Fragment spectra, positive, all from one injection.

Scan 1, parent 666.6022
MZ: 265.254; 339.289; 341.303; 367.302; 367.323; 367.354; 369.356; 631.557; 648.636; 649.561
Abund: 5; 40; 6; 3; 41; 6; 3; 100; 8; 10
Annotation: Ion formula C41H80NO5+; adduct and structure open. RT 512 s.

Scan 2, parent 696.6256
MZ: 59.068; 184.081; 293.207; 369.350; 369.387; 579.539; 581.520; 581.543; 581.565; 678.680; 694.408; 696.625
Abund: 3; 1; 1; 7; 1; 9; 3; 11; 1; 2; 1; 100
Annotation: Best ion formula, uncertain: C44H83NNaO3+. Another ion of the same compound would help confirm this. RT 517 s.

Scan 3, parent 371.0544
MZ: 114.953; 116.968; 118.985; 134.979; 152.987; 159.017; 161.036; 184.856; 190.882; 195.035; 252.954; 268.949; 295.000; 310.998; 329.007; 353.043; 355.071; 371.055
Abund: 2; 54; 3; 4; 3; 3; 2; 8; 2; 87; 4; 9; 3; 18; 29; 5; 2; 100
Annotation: Likely metal adduct ion. RT 521 s.

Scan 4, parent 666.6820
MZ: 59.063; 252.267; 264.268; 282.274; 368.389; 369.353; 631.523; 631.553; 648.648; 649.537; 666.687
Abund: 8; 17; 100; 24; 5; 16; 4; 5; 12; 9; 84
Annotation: Likely inorganic or metal-containing ion. A better scan would help confirm this. RT 534 s.

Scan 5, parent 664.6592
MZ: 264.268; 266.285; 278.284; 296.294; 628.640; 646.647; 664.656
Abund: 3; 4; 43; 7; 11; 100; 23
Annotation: Ion formula C43H86NO3+; adduct and structure open. RT 541 s.

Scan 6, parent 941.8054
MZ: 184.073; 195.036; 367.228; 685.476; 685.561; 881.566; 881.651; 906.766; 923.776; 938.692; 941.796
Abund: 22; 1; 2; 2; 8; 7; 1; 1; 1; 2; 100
assignment: C5H15NO4P+; -; -; -; -; -; -; C55H105NO6P+; -; -; C55H110N2O7P+ precursor
Annotation: [M+H]+ of C55H109N2O7P; a weak lead is CCCCCCCCCCCCC=CC(OC(=O)CCCCCCCCCCCCCCC)C(COP(=O)([O-])OCC[N+](C)(C)C)NC(=O)CCCCCCCCCCCCCCCC or something close to it. Likely class: Sphingolipids. A better scan would help confirm this. RT 543 s.

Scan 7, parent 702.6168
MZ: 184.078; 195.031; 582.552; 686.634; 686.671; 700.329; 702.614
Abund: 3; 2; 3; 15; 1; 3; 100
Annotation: Best ion formula, uncertain: C43H85KNO3+. Another ion of the same compound would help confirm this. RT 544 s.

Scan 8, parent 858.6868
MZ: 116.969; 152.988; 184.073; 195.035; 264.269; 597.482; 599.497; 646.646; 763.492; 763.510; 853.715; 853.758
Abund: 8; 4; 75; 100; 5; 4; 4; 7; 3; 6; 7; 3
assignment: -; -; C5H15NO4P+; -; C18H34N+; -; -; -; -; -; -; -
Annotation: Tentatively the lipid PC 41:1 (C49H96NO8P, [M+H]+). A better scan would help confirm this. RT 544 s.

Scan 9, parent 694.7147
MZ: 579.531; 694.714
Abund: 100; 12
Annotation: Likely inorganic or metal-containing ion. RT 559 s.

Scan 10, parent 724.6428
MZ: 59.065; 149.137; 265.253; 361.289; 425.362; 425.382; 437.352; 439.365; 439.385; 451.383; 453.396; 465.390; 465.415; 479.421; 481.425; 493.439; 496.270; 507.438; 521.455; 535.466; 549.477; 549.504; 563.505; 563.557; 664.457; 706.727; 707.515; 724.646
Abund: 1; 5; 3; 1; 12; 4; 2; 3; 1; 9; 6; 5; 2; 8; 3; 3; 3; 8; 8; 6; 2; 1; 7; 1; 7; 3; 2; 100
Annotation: Ion formula C44H86NO6+; adduct and structure open. A better scan would help confirm this. RT 559 s.

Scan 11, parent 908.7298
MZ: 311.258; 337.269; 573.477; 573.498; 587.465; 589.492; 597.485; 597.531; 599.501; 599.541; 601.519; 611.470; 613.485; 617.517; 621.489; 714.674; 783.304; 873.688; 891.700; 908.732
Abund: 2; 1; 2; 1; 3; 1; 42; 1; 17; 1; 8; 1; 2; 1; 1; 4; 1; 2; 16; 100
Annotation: Ion formula C57H98NO7+; adduct and structure open. RT 565 s.

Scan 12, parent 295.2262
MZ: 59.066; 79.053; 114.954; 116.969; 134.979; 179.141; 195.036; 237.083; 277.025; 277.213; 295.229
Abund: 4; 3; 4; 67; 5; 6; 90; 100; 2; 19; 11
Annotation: Best ion formula, uncertain: C18H31O3+. This spectrum alone may not be enough to confirm it. Much of the strong signal is not assigned to this ion. RT 566 s.

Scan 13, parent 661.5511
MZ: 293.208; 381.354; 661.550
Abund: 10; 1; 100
assignment: C16H30NaO3+; C28H45+; C43H74NaO3+ precursor
Annotation: C43H74NaO3+; most likely C43H74O3 as [M+Na]+. No structure assigned. Another ion of the same compound would help confirm this. RT 569 s.

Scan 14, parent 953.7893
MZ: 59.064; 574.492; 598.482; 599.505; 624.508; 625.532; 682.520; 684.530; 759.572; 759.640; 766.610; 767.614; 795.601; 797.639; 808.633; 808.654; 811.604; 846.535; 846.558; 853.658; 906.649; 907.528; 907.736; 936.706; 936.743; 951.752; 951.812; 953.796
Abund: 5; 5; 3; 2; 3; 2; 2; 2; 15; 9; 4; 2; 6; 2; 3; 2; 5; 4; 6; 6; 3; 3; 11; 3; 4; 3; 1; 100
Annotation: Best ion formula, uncertain: C59H105N2O7+. Another ion of the same compound would help confirm this. RT 591 s.

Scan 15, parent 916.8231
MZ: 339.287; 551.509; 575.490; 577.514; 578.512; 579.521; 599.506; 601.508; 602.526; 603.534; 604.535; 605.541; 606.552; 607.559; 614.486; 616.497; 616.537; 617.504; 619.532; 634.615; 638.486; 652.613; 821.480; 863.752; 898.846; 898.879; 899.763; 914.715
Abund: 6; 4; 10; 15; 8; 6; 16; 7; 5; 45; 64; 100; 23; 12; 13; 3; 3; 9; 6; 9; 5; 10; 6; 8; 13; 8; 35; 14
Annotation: Best ion formula, uncertain: C58H108NO6+. The selected precursor is its M+2 isotope peak. RT 603 s.

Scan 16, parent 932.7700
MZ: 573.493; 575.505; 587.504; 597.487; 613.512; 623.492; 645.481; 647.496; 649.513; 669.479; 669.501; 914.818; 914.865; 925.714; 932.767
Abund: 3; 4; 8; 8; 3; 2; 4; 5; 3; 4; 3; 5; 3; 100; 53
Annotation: Ion formula C60H102NO6+; adduct and structure open. Much of the strong signal is not assigned to this ion. RT 603 s.

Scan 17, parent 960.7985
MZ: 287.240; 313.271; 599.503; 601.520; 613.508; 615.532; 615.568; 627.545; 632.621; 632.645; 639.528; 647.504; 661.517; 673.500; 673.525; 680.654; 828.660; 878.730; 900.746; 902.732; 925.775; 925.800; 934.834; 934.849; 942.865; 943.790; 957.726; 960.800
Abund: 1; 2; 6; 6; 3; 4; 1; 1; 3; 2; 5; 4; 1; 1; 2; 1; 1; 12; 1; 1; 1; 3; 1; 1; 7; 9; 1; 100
assignment: -; -; C39H67O4+; C39H69O4+; C39H67NO4+•; -; -; -; -; -; C41H69NO4+•; C43H67O4+; C44H69O4+; -; C45H69O4+; C43H86NO4+; C55H88O5+•; C56H96NO6+; C59H98NO5+; C59H98O6+•; -; -; -; -; -; -; -; C62H106NO6+ precursor
Annotation: Best ion formula, uncertain: C62H106NO6+. RT 616 s.

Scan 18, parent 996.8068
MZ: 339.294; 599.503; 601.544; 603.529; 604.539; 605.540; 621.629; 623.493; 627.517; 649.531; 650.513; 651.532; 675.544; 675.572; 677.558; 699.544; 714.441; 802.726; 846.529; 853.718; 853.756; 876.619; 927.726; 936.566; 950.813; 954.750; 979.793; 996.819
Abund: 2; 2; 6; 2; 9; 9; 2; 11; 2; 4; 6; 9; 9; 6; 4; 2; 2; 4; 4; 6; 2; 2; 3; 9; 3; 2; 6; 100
assignment: C24H37N+•; C39H67O4+; C36H73O6+; -; -; C38H71NO4+•; -; C40H65NO4+•; C44H67O2+; C39H71NO6+•; C42H68NO4+; C43H71O4+; -; C46H75O3+; -; C43H73NO6+•; -; -; -; C54H95NO6+•; -; -; -; -; -; -; -; -
Annotation: Best ion formula, uncertain: C65H106NO6+. A better scan would help confirm this. RT 618 s.

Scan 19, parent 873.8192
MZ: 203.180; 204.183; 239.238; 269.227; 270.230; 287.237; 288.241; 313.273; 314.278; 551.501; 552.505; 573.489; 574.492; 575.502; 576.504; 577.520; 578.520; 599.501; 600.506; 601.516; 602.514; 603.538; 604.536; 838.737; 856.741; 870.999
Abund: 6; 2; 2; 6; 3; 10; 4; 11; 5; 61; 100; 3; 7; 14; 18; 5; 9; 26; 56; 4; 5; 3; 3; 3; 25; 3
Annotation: Best ion formula, uncertain: C57H109O5+. This spectrum alone may not be enough to confirm it. RT 620 s.

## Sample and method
Organism listed for the study: Homo sapiens/Rattus norvegicus
Study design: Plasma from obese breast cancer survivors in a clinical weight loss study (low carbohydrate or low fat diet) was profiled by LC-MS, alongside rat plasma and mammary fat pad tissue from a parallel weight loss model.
Method: QTOF positive mode
Study: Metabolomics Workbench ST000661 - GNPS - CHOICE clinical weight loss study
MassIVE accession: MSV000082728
